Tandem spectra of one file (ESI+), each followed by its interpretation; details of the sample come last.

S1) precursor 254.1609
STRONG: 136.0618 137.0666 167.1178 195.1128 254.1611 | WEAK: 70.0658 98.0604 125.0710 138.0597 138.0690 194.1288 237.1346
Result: [M+H]+ of C11H19N5O2; a weak lead is Verpacamide A, NC(N)=NCCCC1NC(=O)C2CCCN2C1=O or something close to it. Likely class: Carboxylic acids and derivatives. Confidence 0.60. Observed at 178 s.
Annotated peaks: 70.0658: C4H8N+ (C7H12N4O2 lost); 98.0604: C5H8NO+ (C6H12N4O lost); 125.0710: C6H9N2O+ (C5H11N3O lost); 136.0618: C5H6N5+ (C6H14O2 lost); 167.1178: C9H15N2O+ (C2H5N3O lost); 194.1288: C10H16N3O+ (CH4N2O lost); 195.1128: C10H15N2O2+ (CH5N3 lost); 237.1346: C11H17N4O2+ (NH3 lost); 254.1611: C11H20N5O2+ precursor
Chance of each structure for C11H19N5O2 [M+H]+: Verpacamide A, NC(N)=NCCCC1NC(=O)C2CCCN2C1=O: 60%; something else: 40%

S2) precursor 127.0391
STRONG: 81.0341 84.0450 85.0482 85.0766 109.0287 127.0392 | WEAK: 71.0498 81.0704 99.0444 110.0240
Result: Composition C6H7O3+; not identified further. Observed at 175 s.

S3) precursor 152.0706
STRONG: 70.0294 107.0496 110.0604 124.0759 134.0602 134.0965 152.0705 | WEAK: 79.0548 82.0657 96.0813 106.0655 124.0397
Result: Composition C8H10NO2+; not identified further. This scan alone may not settle the call. Confidence 0.98. Observed at 171 s.
Annotated peaks: 70.0294: C3H4NO+ (C5H6O lost); 79.0548: C6H7+ (C2H3NO2 lost); 82.0657: C5H8N+ (C3H2O2 lost); 96.0813: C6H10N+ (C2O2 lost); 106.0655: C7H8N+ (CH2O2 lost); 107.0496: C7H7O+ (CH3NO lost); 110.0604: C6H8NO+ (C2H2O lost); 124.0397: C6H6NO2+ (C2H4 lost); 124.0759: C7H10NO+ (CO lost); 134.0602: C8H8NO+ (H2O lost); 152.0705: C8H10NO2+ precursor

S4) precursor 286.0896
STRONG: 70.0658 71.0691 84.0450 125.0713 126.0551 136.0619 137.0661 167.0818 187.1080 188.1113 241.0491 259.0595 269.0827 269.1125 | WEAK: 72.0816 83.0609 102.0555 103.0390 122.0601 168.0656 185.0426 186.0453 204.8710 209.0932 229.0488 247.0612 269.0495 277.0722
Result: Small ions: 167.0818 C8H11N2O2+, 136.0619 C5H6N5+, 126.0551 C6H8NO2+, 125.0713 C6H9N2O+, 122.0601 C7H8NO+, 103.0390 C4H7O3+, 102.0555 C4H8NO2+, 83.0609 C4H7N2+. Possible markers: 136.0619 (protonated adenine). Formula: undetermined. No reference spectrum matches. Observed at 162 s.

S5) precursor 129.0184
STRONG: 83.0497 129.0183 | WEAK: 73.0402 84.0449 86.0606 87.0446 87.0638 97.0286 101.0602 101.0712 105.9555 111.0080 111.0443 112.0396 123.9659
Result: Losses from the precursor: H2O to 111.0080. Small ions: 111.0080 C5H3O3+. Formula: undetermined. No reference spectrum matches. Observed at 170 s.

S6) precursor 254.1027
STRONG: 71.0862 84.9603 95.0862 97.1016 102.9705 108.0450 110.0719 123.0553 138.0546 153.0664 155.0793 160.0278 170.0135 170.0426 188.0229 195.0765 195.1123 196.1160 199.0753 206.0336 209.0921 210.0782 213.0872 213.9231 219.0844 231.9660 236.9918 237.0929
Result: Losses from the precursor: C6H10O4 to 108.0450. Small ions: 123.0553 C6H7N2O+, 110.0719 C5H8N3+, 108.0450 C6H6NO+, 97.1016 C7H13+, 95.0862 C7H11+. Formula: undetermined. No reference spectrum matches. Observed at 164 s.

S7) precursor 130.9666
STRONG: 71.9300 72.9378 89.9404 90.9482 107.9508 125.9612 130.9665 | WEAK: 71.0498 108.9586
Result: Reads as inorganic or metal-containing ion. Confidence 0.80. Observed at 169 s.

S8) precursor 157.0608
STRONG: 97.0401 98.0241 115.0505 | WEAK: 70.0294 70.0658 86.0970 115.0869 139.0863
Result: Likely formula C6H8N2O3 ([M+H]+, ion C6H9N2O3+). Confidence 0.79. Observed at 171 s.
Annotated peaks: 70.0294: C3H4NO+ (C3H5NO2 lost); 70.0658: C4H8N+ (C2HNO3 lost); 97.0401: C4H5N2O+ (C2H4O2 lost); 98.0241: C4H4NO2+ (C2H5NO lost); 115.0505: C4H7N2O2+ (C2H2O lost)
Chance of each structure for C6H8N2O3 [M+H]+: N'-acetylbut-2-enediamide, CC(=O)NC(=O)C=CC(N)=O: 31%; 3-acetamido-N-formylprop-2-enamide, CC(=O)NC=CC(=O)NC=O: 8%; something else: 61%

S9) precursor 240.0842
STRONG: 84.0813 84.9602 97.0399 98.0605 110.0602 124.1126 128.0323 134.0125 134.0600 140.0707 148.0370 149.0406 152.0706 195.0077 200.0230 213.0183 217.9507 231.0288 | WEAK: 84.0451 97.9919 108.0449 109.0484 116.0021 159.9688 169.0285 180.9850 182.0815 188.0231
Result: Small ions: 140.0707 C7H10NO2+, 110.0602 C6H8NO+, 98.0605 C5H8NO+, 97.0399 C4H5N2O+, 84.0813 C5H10N+. Possible markers: 84.0813 (lysine or pipecolate immonium). Formula: undetermined. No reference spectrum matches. Observed at 176 s.

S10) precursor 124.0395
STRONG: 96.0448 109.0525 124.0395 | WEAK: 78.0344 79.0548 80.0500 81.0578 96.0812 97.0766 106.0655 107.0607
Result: [M+H]+ of C6H5NO2; best candidate, uncertain: nicotinic acid, O=C(O)c1cccnc1. Likely class: Pyridines and derivatives. Confidence 0.61. Observed at 168 s.
Annotated peaks: 78.0344: C5H4N+ (CH2O2 lost); 80.0500: C5H6N+ (CO2 lost); 96.0448: C5H6NO+ (CO lost); 124.0395: C6H6NO2+ precursor
Chance of each structure for C6H5NO2 [M+H]+: nicotinic acid, O=C(O)c1cccnc1: 61%; something else: 39%

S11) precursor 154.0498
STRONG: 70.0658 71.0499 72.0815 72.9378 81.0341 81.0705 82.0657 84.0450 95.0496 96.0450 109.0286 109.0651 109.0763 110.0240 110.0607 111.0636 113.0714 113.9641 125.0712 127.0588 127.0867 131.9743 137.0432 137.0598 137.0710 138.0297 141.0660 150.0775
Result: Tentative composition C7H8NO3+. Much of the strong signal is not assigned to this ion. Observed at 165 s.

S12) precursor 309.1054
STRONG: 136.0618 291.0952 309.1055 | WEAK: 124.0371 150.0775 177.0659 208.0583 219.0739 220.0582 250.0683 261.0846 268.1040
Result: Tentative composition C12H18N2NaO6+. Another ion of the same compound would help confirm this. Confidence 0.64. Observed at 161 s.
Annotated peaks: 124.0371: C4H7NNaO2+ (C8H11NO4 lost); 177.0659: C9H9N2O2+ (C3H9NaO4 lost); 208.0583: C8H11NNaO4+ (C4H7NO2 lost); 219.0739: C9H12N2NaO3+ (C3H6O3 lost); 220.0582: C9H11NNaO4+ (C3H7NO2 lost); 250.0683: C10H13NNaO5+ (C2H5NO lost); 261.0846: C11H14N2NaO4+ (CH4O2 lost); 291.0952: C12H16N2NaO5+ (H2O lost); 309.1055: C12H18N2NaO6+ precursor

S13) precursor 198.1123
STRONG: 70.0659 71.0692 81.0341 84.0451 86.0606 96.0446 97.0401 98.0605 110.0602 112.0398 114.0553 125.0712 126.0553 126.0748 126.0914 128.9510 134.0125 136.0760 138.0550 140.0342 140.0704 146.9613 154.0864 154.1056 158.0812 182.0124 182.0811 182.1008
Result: Tentative composition C10H16NO3+. Confidence 0.63. Observed at 169 s.
Annotated peaks: 70.0659: C4H8N+ (C6H8O3 lost); 81.0341: C5H5O+ (C5H11NO2 lost); 84.0451: C4H6NO+ (C6H10O2 lost); 86.0606: C4H8NO+ (C6H8O2 lost); 96.0446: C5H6NO+ (C5H10O2 lost); 98.0605: C5H8NO+ (C5H8O2 lost); 110.0602: C6H8NO+ (C4H8O2 lost); 112.0398: C5H6NO2+ (C5H10O lost); 114.0553: C5H8NO2+ (C5H8O lost); 126.0553: C6H8NO2+ (C4H8O lost); 126.0914: C7H12NO+ (C3H4O2 lost); 136.0760: C8H10NO+ (C2H6O2 lost); 138.0550: C7H8NO2+ (C3H8O lost); 140.0342: C6H6NO3+ (C4H10 lost); 140.0704: C7H10NO2+ (C3H6O lost); 154.0864: C8H12NO2+ (C2H4O lost); 158.0812: C7H12NO3+ (C3H4 lost); 182.0811: C9H12NO3+ (CH4 lost)

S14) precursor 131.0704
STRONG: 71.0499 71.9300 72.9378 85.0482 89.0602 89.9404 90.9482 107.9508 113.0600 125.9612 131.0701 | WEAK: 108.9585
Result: Reads as inorganic or metal-containing ion. Confidence 0.80. Observed at 180 s.

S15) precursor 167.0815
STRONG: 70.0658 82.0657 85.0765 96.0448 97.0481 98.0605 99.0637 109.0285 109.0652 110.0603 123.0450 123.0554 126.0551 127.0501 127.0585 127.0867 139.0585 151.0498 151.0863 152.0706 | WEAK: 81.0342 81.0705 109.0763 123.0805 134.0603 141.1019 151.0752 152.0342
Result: Tentative composition C8H11N2O2+. Confidence 0.86. Observed at 160 s.
Annotated peaks: 70.0658: C4H8N+ (C4H3NO2 lost); 81.0342: C5H5O+ (C3H6N2O lost); 81.0705: C6H9+ (C2H2N2O2 lost); 82.0657: C5H8N+ (C3H3NO2 lost); 85.0765: C4H9N2+ (C4H2O2 lost); 96.0448: C5H6NO+ (C3H5NO lost); 98.0605: C5H8NO+ (C3H3NO lost); 109.0285: C6H5O2+ (C2H6N2 lost); 109.0652: C7H9O+ (CH2N2O lost); 109.0763: C6H9N2+ (C2H2O2 lost); 110.0603: C6H8NO+ (C2H3NO lost); 123.0450: C7H7O2+ (CH4N2 lost); 123.0554: C6H7N2O+ (C2H4O lost); 126.0551: C6H8NO2+ (C2H3N lost); 127.0501: C5H7N2O2+ (C3H4 lost); 151.0498: C7H7N2O2+ (CH4 lost)

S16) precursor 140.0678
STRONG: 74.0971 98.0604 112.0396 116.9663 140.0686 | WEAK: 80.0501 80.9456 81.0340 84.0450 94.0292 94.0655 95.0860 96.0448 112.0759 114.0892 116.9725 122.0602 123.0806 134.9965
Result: Small ions: 98.0604 C5H8NO+, 95.0860 C7H11+, 94.0292 C5H4NO+. Formula: undetermined. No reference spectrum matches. Observed at 172 s.

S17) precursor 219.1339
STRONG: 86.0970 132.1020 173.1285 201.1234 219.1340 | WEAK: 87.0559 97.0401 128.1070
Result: [M+H]+ of C9H18N2O4; probably Serylleucine, CC(C)CC(NC(=O)C(N)CO)C(=O)O or a near isomer. Likely class: Carboxylic acids and derivatives. Confidence 0.70. Observed at 177 s.
Annotated peaks: 86.0970: C5H12N+ (C4H7NO4 lost); 87.0559: C3H7N2O+ (C6H12O3 lost); 97.0401: C4H5N2O+ (C5H14O3 lost); 128.1070: C7H14NO+ (C2H5NO3 lost); 132.1020: C6H14NO2+ (C3H5NO2 lost); 173.1285: C8H17N2O2+ (CH2O2 lost); 201.1234: C9H17N2O3+ (H2O lost); 219.1340: C9H19N2O4+ precursor
Chance of each structure for C9H18N2O4 [M+H]+: Serylleucine, CC(C)CC(NC(=O)C(N)CO)C(=O)O: 70%; Ser-Ile, CCC(C)C(NC(=O)C(N)CO)C(=O)O: 5%; something else: 25%

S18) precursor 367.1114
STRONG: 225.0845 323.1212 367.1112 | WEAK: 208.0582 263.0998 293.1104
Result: Losses from the precursor: CO2 to 323.1212. Tentative formulas, best first: C14H20N2NaO8+ 0.43. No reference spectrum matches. Observed at 164 s.

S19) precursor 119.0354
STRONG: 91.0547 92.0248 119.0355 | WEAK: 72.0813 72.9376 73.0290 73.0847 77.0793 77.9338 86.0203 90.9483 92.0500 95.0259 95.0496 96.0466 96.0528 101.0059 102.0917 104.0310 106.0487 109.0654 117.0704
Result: Losses from the precursor: HCN to 92.0248. Small ions: 92.0248 C4H2N3+. Formula: undetermined. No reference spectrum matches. Observed at 180 s.

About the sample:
Organism: Streptomyces sp. 11-1-2
Acquired on: Q Exactive
Material: agar culture ethyl acetate extract
Medium: yeast extract-malt extract-starch agar
Strain: 11-1-2
Time: 14 days
Genotype: wild type
Study: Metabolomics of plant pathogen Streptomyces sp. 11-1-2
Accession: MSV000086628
